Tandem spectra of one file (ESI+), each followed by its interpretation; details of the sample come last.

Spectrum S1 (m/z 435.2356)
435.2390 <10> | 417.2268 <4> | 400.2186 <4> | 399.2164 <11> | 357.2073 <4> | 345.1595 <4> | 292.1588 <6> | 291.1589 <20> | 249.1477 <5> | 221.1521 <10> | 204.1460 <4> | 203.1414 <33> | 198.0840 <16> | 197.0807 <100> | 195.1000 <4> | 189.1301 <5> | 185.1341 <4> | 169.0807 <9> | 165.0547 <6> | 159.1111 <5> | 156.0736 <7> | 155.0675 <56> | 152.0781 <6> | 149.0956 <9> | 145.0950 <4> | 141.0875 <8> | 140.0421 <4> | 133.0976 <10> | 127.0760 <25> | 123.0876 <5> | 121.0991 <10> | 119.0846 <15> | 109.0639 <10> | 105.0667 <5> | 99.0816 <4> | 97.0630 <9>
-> Likely Verrucosidinol, COc1c(C)c(C(C)(O)C(O)C(C)=CC(C)=CC2(C)OC(C)C3(C)OC23)oc(=O)c1C or a close isomer (C24H34O7, [M+H]+). Likely class: Pyrans. Confidence 0.70. RT 928 s.
Chance of each structure for C24H34O7 [M+H]+: Penicyrone B, COc1c(C)c(C(C)(O)C=C(C)C(O)C(C)=CC2(C)OC(C)C3(C)OC23)oc(=O)c1C 0.30 | Verrucosidinol, COc1c(C)c(C(C)(O)C(O)C(C)=CC(C)=CC2(C)OC(C)C3(C)OC23)oc(=O)c1C 0.10 | Methyl norpenicyrone, COc1cc(=O)oc(C(C)(O)C=C(C)C(OC)C(C)=CC2(C)OC(C)C3(C)OC23)c1C 0.07 | COc1c(C)c(C(C)=CC(C)=CC(C)(O)C(O)C2(C)OC(C)C3(C)OC32)oc(=O)c1C (in silico) 0.04 | none of these 0.49
Assigned peaks: 99.0816 = C6H11O+ | 109.0639 = C7H9O+ | 119.0846 = C9H11+ | 127.0760 = C7H11O2+ | 149.0956 = C10H13O+ | 165.0547 = C9H9O3+ | 197.0807 = C10H13O4+ | 203.1414 = C14H19O+ | 221.1521 = C14H21O2+ | 249.1477 = C15H21O3+ loss of C9H14O4 | 291.1589 = C17H23O4+ loss of C7H12O3 | 399.2164 = C24H31O5+ loss of 2 H2O | 417.2268 = C24H33O6+ loss of H2O | 435.2390 = C24H35O7+ (precursor)

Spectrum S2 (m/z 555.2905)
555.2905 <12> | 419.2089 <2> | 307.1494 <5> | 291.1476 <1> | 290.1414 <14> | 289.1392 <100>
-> Tentative composition C30H44NaO8+. Confidence 0.67. RT 966 s.
Assigned peaks: 289.1392 = C15H22NaO4+ | 307.1494 = C15H24NaO5+ | 555.2905 = C30H44NaO8+ (precursor)

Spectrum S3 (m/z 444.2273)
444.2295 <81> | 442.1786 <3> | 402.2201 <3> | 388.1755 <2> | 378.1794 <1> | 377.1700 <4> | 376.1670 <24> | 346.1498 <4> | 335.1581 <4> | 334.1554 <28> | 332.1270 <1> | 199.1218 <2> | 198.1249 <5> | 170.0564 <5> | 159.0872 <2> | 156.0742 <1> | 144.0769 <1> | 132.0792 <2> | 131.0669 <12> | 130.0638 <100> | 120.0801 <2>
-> Likely Puberulin, C=CC(C)(C)C12CC3C(=O)NC(Cc4ccccc4)C(=O)N3C1N(C(C)=O)c1ccccc12 or a close isomer (C27H29N3O3, [M+H]+). Likely class: Indoles and derivatives. Confidence 0.77. RT 995 s.
Chance of each structure for C27H29N3O3 [M+H]+: Puberulin, C=CC(C)(C)C12CC3C(=O)NC(Cc4ccccc4)C(=O)N3C1N(C(C)=O)c1ccccc12 0.77 | none of these 0.23
Assigned peaks: 130.0638 = C9H8N+ | 170.0564 = C6H8N3O3+ | 198.1249 = C9H16N3O2+ | 334.1554 = C20H20N3O2+ loss of C7H10O | 376.1670 = C22H22N3O3+ loss of C5H8 | 444.2295 = C27H30N3O3+ (precursor)

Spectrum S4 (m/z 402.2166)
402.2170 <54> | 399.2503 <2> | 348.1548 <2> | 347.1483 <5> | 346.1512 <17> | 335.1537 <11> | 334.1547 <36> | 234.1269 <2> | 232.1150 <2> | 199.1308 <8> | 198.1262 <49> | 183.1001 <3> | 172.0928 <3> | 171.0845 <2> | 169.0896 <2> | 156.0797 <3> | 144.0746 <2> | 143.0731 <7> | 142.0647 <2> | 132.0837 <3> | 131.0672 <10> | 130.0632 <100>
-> C25H28N3O2+; most likely C25H27N3O2 as [M+H]+. No structure assigned. RT 1001 s.

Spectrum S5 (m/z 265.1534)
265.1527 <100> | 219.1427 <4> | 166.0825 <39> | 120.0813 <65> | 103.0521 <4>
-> [M+H]+ of C14H20N2O3; a weak lead is 2-(5-aminopentanoylamino)-3-phenylpropanoic acid, NCCCCC(=O)NC(Cc1ccccc1)C(=O)O or something close to it. Likely class: Carboxylic acids and derivatives. Confidence 0.51. RT 730 s.
Chance of each structure for C14H20N2O3 [M+H]+: 2-(5-aminopentanoylamino)-3-phenylpropanoic acid, NCCCCC(=O)NC(Cc1ccccc1)C(=O)O 0.24 | 2-(4-aminopentanoylamino)-3-phenylpropanoic acid, CC(N)CCC(=O)NC(Cc1ccccc1)C(=O)O 0.11 | 2-[(4-amino-2-methylbutanoyl)amino]-3-phenylpropanoic acid, CC(CCN)C(=O)NC(Cc1ccccc1)C(=O)O 0.04 | none of these 0.61
Assigned peaks: 103.0521 = C3H7N2O2+ loss of C11H14O | 120.0813 = C8H10N+ loss of C6H11NO3 | 265.1527 = C14H21N2O3+ (precursor)

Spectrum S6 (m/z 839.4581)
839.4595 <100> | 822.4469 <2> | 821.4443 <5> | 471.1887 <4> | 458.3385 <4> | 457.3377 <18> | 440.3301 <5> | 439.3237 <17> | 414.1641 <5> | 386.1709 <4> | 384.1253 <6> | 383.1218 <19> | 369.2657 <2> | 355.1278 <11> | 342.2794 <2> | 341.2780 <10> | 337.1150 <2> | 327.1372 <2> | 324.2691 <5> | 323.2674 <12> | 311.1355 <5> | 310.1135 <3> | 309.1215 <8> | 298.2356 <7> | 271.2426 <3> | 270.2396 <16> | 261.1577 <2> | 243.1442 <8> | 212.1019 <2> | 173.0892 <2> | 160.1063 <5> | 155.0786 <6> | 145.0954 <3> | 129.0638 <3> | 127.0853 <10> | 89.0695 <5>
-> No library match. No formula scored well. Precursor loses H2O to 821.4443. Fragments with one fitting formula: 89.0695 C3H9N2O+. RT 983 s.

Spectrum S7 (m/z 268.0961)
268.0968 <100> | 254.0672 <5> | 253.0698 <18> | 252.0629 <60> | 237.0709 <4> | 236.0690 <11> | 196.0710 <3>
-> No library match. Ranked ion formulas (unconfirmed): C14H13F3NO+ (score 0.11, explains 80%). Precursor loses CH4O to 236.0690. RT 920 s.

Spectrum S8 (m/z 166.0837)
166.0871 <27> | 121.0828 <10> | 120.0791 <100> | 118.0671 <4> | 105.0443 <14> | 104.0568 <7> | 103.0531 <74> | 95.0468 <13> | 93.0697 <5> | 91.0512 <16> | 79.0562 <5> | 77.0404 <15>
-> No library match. No formula scored well. Precursor loses CH2O2 to 120.0791, C2H5NO2 to 91.0512. RT 259 s.

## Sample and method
Listed for the study as a whole: Eurotium cristatum, Cladosporium tenuissimum, Penicillium sp., Penicillium oxalicum
Medium: potato dextrose agar
Treatment: EGCG bioconversion by fungus
Dataset: 15 fungal isolates bioconversion EGCG
